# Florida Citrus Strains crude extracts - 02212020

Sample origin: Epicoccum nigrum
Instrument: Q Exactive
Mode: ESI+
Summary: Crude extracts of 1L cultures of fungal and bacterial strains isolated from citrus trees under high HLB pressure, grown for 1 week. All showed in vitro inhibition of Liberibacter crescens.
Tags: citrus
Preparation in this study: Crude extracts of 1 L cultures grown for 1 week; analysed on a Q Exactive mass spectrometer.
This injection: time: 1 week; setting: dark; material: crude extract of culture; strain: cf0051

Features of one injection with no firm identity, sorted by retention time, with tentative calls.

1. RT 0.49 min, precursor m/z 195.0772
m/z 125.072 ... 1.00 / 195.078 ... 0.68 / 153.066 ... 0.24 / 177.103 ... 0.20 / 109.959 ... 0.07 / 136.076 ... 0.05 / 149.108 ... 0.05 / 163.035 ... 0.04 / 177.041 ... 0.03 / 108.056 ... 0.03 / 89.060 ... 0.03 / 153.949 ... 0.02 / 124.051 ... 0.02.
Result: The ion is C9H11N2O3+. This scan alone may not settle the call. (p = 0.96).
Peak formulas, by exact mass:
  125.072 = C6H9N2O+ (C3H2O2 lost)
  136.076 = C8H10NO+ (CHNO2 lost)
  153.066 = C7H9N2O2+ (C2H2O lost)
  195.078 = C9H11N2O3+ (precursor)

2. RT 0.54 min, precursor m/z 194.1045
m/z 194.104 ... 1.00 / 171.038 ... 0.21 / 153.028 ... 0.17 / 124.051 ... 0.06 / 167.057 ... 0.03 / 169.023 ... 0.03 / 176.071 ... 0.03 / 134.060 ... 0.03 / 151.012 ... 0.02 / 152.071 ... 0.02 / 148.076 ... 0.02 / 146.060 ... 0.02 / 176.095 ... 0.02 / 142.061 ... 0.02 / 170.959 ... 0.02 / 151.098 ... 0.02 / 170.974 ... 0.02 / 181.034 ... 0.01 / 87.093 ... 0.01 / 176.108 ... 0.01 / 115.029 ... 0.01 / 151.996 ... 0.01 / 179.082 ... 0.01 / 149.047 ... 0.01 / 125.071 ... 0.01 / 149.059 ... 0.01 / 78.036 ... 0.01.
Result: Ion formula probably C8H12N5O+. The call may need more than this one scan.

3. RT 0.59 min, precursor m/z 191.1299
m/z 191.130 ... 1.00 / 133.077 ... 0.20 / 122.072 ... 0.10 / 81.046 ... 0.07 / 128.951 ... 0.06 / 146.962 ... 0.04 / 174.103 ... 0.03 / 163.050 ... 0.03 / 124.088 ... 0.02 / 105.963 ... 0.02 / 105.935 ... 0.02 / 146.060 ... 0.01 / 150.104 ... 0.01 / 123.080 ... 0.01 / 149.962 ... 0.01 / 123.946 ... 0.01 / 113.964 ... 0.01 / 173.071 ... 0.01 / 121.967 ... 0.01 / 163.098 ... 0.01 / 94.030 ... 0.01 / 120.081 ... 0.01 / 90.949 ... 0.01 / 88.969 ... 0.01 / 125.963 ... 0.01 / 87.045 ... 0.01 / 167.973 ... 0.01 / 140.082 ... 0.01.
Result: Ion formula probably C10H15N4+. (p = 0.59).
Peak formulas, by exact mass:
  81.046 = C4H5N2+
  122.072 = C6H8N3+ (C4H7N lost)
  124.088 = C6H10N3+ (C4H5N lost)
  133.077 = C8H9N2+ (C2H6N2 lost)
  150.104 = C8H12N3+ (C2H3N lost)
  174.103 = C10H12N3+ (NH3 lost)
  191.130 = C10H15N4+ (precursor)

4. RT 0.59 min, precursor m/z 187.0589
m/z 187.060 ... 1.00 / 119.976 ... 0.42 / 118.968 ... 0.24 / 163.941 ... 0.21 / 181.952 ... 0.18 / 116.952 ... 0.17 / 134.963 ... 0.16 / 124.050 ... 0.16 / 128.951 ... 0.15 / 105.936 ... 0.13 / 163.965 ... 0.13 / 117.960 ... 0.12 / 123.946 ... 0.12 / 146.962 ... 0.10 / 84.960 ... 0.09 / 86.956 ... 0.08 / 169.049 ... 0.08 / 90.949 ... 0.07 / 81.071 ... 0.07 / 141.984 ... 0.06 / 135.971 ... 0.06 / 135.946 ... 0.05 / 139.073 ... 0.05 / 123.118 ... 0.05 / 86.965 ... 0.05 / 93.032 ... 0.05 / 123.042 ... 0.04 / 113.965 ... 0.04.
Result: Neutral losses: H2O to 169.049.

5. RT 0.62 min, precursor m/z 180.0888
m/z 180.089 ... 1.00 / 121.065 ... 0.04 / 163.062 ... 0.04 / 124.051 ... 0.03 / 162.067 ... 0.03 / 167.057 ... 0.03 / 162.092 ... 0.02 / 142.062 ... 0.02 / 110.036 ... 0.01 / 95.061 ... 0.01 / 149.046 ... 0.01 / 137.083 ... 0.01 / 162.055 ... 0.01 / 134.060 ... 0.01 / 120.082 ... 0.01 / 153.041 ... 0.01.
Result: C7H10N5O+; most likely C7H9N5O as [M+H]+. No structure assigned.

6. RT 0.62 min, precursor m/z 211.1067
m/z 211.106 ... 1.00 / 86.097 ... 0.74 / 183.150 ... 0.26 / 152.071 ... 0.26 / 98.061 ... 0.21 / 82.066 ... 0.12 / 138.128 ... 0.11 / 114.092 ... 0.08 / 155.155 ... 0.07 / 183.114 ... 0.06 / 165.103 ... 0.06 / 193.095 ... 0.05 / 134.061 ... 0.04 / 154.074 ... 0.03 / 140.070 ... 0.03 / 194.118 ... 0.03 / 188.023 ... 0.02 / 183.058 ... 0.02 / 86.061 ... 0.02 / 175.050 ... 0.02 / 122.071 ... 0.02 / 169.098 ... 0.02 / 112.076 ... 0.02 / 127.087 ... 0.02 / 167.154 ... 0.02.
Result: Small ions: 165.103 C9H13N2O+, 152.071 C8H10NO2+, 114.092 C6H12NO+, 98.061 C5H8NO+, 86.097 C5H12N+, 82.066 C5H8N+. Commonly read as 86.097 (leucine or isoleucine immonium), though other structures fit.

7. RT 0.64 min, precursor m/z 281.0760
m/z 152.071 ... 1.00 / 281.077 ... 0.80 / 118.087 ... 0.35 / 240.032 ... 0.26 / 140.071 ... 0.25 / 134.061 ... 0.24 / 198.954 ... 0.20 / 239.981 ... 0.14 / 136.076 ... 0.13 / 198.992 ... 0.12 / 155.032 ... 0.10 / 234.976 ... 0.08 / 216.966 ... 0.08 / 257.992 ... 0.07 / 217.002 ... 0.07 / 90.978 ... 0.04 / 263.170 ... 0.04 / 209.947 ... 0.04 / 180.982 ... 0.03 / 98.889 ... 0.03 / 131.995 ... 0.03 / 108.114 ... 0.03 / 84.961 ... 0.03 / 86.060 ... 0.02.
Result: Small ions: 152.071 C8H10NO2+, 136.076 C8H10NO+, 118.087 C5H12NO2+.

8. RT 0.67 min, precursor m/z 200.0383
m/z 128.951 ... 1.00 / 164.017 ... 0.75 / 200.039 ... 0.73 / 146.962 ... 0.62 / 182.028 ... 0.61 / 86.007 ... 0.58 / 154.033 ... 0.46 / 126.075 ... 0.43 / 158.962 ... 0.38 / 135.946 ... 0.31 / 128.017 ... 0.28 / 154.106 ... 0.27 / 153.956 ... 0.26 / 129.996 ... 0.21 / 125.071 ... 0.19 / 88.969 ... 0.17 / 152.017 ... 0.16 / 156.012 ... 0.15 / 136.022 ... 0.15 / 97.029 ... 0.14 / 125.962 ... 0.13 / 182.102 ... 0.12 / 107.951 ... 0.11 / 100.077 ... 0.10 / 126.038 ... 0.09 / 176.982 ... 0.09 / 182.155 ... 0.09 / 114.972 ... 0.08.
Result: The ion is C8H10NO3S+.
